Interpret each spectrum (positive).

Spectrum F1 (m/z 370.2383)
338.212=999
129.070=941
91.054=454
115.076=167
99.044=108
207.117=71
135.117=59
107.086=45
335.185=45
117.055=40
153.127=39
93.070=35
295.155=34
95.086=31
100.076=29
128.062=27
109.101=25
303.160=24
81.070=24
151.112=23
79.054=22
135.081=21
Ion formula probably C23H32NO3+. Estimated probability 0.81. Retention time: 537 s.
Peak assignments: 91.054: C7H7+; 99.044: C5H7O2+; 107.086: C8H11+; 115.076: C6H11O2+; 129.070: C10H9+; 135.117: C10H15+; 207.117: C16H15+; 338.212: C22H28NO2+ (loss of CH4O)

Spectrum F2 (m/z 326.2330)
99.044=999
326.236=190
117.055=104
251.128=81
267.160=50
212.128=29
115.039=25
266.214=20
Ion formula probably C18H32NO4+. Estimated probability 0.85. Retention time: 537 s.
Peak assignments: 99.044: C5H7O2+; 117.055: C5H9O3+; 267.160: C15H23O4+ (loss of C3H9N); 326.236: C18H32NO4+ (precursor)

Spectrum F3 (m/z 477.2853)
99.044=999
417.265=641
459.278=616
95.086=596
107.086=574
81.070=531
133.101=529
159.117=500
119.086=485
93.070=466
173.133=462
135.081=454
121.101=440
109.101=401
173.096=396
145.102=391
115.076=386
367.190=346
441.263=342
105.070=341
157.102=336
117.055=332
Precursor loses C2H4O2 to 417.265. By mass alone: 173.133 C13H17+, 159.117 C12H15+, 157.102 C12H13+, 145.102 C11H13+, 135.081 C9H11O+, 121.101 C9H13+, 119.086 C9H11+, 117.055 C5H9O3+, 115.076 C6H11O2+, 109.101 C8H13+, 107.086 C8H11+, 105.070 C8H9+, 99.044 C5H7O2+, 95.086 C7H11+, 93.070 C7H9+, 81.070 C6H9+. No confident formula. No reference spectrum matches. Retention time: 571 s.

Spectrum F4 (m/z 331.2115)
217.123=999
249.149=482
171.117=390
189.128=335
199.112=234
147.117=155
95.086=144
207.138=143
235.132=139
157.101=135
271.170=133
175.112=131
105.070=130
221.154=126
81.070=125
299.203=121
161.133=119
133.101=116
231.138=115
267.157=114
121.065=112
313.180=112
Ion formula probably C17H31O6+. Estimated probability 0.81. Retention time: 602 s.
Peak assignments: 81.070: C6H9+; 95.086: C7H11+; 105.070: C8H9+; 121.065: C8H9O+; 147.117: C11H15+; 157.101: C12H13+; 161.133: C12H17+; 171.117: C13H15+; 175.112: C12H15O+; 199.112: C14H15O+; 217.123: C14H17O2+; 221.154: C14H21O2+; 231.138: C15H19O2+; 249.149: C15H21O3+ (loss of C2H10O3)

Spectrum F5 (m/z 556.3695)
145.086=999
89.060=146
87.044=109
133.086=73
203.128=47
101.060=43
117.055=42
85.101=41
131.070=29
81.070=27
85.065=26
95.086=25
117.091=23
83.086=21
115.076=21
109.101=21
Candidate ion formulas, none certain: C26H54NO11+, score 0.67. Top candidate: [M+NH4]+ of C26H50O11. Under C26H54NO11+: main product ions: 203.128 C10H19O4+, 145.086 C7H13O3+, 117.055 C5H9O3+, 101.060 C5H9O2+, 89.060 C4H9O2+, 87.044 C4H7O2+, 85.101 C6H13+. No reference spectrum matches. Retention time: 607 s.

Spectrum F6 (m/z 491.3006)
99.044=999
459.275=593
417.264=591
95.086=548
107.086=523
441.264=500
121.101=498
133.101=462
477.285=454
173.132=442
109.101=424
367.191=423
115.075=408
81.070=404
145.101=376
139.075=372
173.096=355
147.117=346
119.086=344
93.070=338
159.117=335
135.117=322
Ion formula probably C28H43O7+. Estimated probability 0.82. Retention time: 608 s.
Peak assignments: 81.070: C6H9+; 93.070: C7H9+; 95.086: C7H11+; 99.044: C5H7O2+; 107.086: C8H11+; 109.101: C8H13+; 115.075: C6H11O2+; 119.086: C9H11+; 121.101: C9H13+; 135.117: C10H15+; 139.075: C8H11O2+; 145.101: C11H13+; 147.117: C11H15+; 159.117: C12H15+; 173.096: C12H13O+; 173.132: C13H17+; 417.264: C25H37O5+ (loss of C3H6O2); 441.264: C27H37O5+ (loss of CH6O2); 459.275: C27H39O6+ (loss of CH4O); 477.285: C27H41O7+ (loss of CH2)

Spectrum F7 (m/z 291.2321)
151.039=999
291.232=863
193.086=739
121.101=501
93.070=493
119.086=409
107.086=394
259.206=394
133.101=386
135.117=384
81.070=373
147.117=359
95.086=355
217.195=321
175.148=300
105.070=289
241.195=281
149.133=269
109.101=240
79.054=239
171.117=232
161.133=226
Ion formula C19H31O2+; adduct and structure open. Estimated probability 0.99. Retention time: 624 s.
Peak assignments: 79.054: C6H7+; 81.070: C6H9+; 93.070: C7H9+; 95.086: C7H11+; 105.070: C8H9+; 107.086: C8H11+; 109.101: C8H13+; 119.086: C9H11+; 121.101: C9H13+; 135.117: C10H15+; 147.117: C11H15+; 149.133: C11H17+; 161.133: C12H17+; 175.148: C13H19+; 217.195: C16H25+ (loss of C3H6O2); 241.195: C18H25+ (loss of CH6O2); 259.206: C18H27O+ (loss of CH4O); 291.232: C19H31O2+ (precursor)

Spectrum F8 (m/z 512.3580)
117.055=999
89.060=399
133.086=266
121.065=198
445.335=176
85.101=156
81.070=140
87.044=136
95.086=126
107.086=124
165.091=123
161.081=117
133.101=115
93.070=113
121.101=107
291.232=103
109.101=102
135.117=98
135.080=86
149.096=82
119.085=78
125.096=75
Ion formula probably C28H50NO7+. Estimated probability 0.57. Retention time: 659 s.
Chance of each structure for C28H46O7 [M+NH4]+: 0.04 CCC(O)C(C)C1OC1CC(C)C=CC=C(C)C1OC(=O)CC(O)CCC(C)(O)CCC(=O)C1C; 0.04 CCC(O)C(C)C1OC1CC(C)C=CC=CC1OC(=O)C(C)C(O)CCC(C)(O)C(O)C=CC1C; 0.04 Pladienolide A, CCC(O)C(C)C1OC1CC(C)C=CC=C(C)C1OC(=O)CC(O)CCC(C)(O)C(O)C=CC1C; 0.88 not listed
Peak assignments: 81.070: C6H9+; 85.101: C6H13+; 87.044: C4H7O2+; 93.070: C7H9+; 95.086: C7H11+; 107.086: C8H11+; 109.101: C8H13+; 117.055: C5H9O3+; 119.085: C9H11+; 121.065: C8H9O+; 121.101: C9H13+; 125.096: C8H13O+; 135.080: C9H11O+; 135.117: C10H15+; 149.096: C10H13O+; 161.081: C7H13O4+; 165.091: C10H13O2+; 291.232: C19H31O2+

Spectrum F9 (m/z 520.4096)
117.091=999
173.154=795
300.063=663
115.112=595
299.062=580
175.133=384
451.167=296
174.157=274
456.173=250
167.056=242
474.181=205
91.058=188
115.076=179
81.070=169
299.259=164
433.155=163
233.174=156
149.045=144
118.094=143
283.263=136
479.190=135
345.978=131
By mass alone: 173.154 C10H21O2+, 149.045 C5H9O5+, 117.091 C6H13O2+, 115.112 C7H15O+, 115.076 C6H11O2+, 81.070 C6H9+. No confident formula. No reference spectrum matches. Retention time: 725 s.

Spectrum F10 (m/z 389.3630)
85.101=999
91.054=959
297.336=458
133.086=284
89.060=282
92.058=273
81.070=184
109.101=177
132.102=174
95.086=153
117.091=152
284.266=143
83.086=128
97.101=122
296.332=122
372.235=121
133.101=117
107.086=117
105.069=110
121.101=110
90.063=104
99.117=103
C23H49O4+; most likely C23H48O4 as [M+H]+. No structure assigned. This scan alone may not settle the call. Estimated probability 0.87. Retention time: 739 s.
Chance of each structure for C23H48O4 [M+H]+: 0.21 2-[2-(2-heptadecoxyethoxy)ethoxy]ethanol, CCCCCCCCCCCCCCCCCOCCOCCOCCO; 0.79 not listed
Peak assignments: 81.070: C6H9+; 83.086: C6H11+; 85.101: C6H13+; 91.054: C7H7+; 95.086: C7H11+; 97.101: C7H13+; 99.117: C7H15+; 105.069: C8H9+; 107.086: C8H11+; 109.101: C8H13+; 117.091: C6H13O2+; 121.101: C9H13+

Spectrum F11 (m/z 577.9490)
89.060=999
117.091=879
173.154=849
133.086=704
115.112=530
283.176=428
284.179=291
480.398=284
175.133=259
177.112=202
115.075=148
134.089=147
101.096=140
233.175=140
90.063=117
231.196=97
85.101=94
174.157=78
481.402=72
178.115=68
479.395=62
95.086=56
By mass alone: 173.154 C10H21O2+, 117.091 C6H13O2+, 115.112 C7H15O+, 115.075 C6H11O2+, 101.096 C6H13O+, 95.086 C7H11+, 89.060 C4H9O2+, 85.101 C6H13+. Commonly read as 89.060 (polyethylene glycol unit), though other structures fit. No confident formula. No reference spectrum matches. Retention time: 765 s.

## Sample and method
Source given for the study: environmental samples
Mass spectrometer: Q Exactive
Sample: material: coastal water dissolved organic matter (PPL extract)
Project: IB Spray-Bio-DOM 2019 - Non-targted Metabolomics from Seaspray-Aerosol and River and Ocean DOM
